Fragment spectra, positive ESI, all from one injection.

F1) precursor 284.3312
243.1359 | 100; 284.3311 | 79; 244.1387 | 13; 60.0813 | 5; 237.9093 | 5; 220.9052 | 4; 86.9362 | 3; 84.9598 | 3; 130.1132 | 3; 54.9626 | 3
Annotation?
Ion formula probably C19H42N+. Much of the strong signal is not assigned to this ion. Observed at 6.1 min.

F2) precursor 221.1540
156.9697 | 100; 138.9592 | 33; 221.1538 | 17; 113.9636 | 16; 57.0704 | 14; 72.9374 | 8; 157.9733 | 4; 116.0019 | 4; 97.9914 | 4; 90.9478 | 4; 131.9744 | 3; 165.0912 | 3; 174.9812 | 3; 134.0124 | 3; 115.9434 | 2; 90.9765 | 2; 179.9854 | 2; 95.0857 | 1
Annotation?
Ion formula probably C14H21O2+. The call may need more than this one scan. Much of the strong signal is not assigned to this ion. Observed at 6.1 min.

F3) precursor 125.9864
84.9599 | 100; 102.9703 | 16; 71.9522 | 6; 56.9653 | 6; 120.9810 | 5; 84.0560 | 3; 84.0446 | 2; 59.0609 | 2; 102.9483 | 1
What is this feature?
Likely calcium adduct ion: CaC3H4NO2+. Estimated probability 0.65. Observed at 6.1 min.

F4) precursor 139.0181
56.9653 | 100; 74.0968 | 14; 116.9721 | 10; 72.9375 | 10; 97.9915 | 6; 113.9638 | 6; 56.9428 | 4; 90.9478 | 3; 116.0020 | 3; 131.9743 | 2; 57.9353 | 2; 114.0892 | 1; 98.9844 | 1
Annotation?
Reads as inorganic or metal-containing ion. Estimated probability 0.80. Observed at 6.2 min.

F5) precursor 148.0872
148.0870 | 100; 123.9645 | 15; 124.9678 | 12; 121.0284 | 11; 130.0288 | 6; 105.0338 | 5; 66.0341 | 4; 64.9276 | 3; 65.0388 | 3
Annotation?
Ion formula probably C8H10N3+. The call may need more than this one scan. Observed at 6.2 min.

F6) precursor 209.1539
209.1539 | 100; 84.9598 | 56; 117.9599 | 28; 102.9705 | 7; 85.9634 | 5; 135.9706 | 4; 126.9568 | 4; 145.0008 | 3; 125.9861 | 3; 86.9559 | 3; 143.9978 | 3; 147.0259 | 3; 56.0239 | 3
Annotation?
Reads as inorganic or metal-containing ion. A better scan would help confirm this. Estimated probability 0.78. Observed at 6.2 min.

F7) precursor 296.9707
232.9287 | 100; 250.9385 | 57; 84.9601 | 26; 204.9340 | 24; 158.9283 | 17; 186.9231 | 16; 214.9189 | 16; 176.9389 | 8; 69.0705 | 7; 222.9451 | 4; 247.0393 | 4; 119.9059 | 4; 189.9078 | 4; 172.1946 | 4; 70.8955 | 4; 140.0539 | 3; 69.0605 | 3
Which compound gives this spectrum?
Reads as inorganic or metal-containing ion. Estimated probability 0.80. Observed at 6.2 min.

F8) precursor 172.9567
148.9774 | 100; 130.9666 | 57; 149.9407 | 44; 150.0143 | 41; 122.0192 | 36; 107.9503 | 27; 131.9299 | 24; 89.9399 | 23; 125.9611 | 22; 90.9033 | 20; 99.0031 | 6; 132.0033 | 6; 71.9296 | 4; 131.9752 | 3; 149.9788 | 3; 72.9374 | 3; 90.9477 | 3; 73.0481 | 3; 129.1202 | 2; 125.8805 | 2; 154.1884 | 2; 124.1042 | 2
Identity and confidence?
Reads as inorganic or metal-containing ion. Estimated probability 0.80. Observed at 6.3 min.

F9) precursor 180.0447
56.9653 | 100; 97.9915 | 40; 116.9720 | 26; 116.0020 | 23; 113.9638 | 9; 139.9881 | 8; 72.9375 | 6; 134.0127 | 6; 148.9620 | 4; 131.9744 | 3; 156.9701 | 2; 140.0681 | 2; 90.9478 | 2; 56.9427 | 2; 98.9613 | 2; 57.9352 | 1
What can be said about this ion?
Likely calcium adduct ion: CaC6H10N3O+. Estimated probability 0.94. Observed at 6.3 min.

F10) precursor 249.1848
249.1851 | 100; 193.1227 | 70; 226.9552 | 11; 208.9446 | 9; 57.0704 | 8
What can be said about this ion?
Tentatively 3',5'-Bis(tert-butyl)-4'-hydroxyacetophenone, CC(=O)c1cc(C(C)(C)C)c(O)c(C(C)(C)C)c1 (C16H24O2, [M+H]+). Estimated probability 0.52. Observed at 6.3 min.
Peak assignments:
  249.1851 = precursor
  193.1227 = C12H17O2+ loss of C4H8
  57.0704 = C4H9+
Structure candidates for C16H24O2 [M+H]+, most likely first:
  3',5'-Bis(tert-butyl)-4'-hydroxyacetophenone, CC(=O)c1cc(C(C)(C)C)c(O)c(C(C)(C)C)c1, p=52%
  2,2-dimethyl-6-pentyl-3,4-dihydrochromen-7-ol, CCCCCc1cc2c(cc1O)OC(C)(C)CC2, p=7%
  not listed, p=41%

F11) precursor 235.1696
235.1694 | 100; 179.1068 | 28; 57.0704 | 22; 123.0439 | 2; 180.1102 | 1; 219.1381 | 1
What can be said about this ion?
Likely 3,5-Ditert-butyl-4-hydroxybenzaldehyde, CC(C)(C)c1cc(C=O)cc(C(C)(C)C)c1O (C15H22O2, [M+H]+). Estimated probability 0.88. Observed at 6.3 min.
Peak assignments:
  235.1694 = precursor
  179.1068 = C11H15O2+ from *c1cc(C=O)cc(C(C)(C)C)c1O
  123.0439 = C7H7O2+
  57.0704 = C4H9+ from *C(C)(C)C
Structure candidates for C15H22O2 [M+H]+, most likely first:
  3,5-Ditert-butyl-4-hydroxybenzaldehyde, CC(C)(C)c1cc(C=O)cc(C(C)(C)C)c1O, p=88%
  3,5-Di-tert-butylsalicylaldehyde, CC(C)(C)c1cc(C=O)c(O)c(C(C)(C)C)c1, p=6%
  not listed, p=6%

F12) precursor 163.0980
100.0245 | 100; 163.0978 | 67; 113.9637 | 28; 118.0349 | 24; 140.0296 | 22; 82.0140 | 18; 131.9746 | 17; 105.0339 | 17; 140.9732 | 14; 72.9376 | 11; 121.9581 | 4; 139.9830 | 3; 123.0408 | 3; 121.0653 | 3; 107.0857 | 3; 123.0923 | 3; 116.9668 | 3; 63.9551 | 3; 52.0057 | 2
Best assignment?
Ion formula probably C8H11N4+. The call may need more than this one scan. Much of the strong signal is not assigned to this ion. Observed at 6.3 min.

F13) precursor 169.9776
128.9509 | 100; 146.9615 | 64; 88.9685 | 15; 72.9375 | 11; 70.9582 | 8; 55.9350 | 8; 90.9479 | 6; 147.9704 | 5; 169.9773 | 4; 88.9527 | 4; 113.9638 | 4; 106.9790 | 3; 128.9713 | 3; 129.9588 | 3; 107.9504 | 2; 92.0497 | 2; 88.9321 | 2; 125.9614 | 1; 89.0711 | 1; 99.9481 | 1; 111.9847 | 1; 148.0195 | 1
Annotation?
Reads as inorganic or metal-containing ion. Estimated probability 0.80. Observed at 6.4 min.

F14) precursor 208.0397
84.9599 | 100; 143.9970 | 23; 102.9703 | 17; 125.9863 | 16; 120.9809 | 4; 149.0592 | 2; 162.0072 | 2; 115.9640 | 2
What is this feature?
Likely calcium adduct ion: CaC7H10N3O2+. Estimated probability 0.80. Observed at 6.4 min.

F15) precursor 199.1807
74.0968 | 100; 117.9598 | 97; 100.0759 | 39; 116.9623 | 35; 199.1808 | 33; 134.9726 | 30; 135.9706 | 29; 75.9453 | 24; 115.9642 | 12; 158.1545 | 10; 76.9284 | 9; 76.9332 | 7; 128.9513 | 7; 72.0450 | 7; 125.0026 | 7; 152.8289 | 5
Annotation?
Ion C11H23N2O+, likely [M+H]+ of C11H22N2O; structure open. Much of the strong signal is not assigned to this ion. Observed at 6.4 min.

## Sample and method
Instrument: Q Exactive
Method: C18 reversed-phase UHPLC, Q Exactive, LC-MS/MS
Run type: blank
Dataset: ONR - Primary - Standards
Accession: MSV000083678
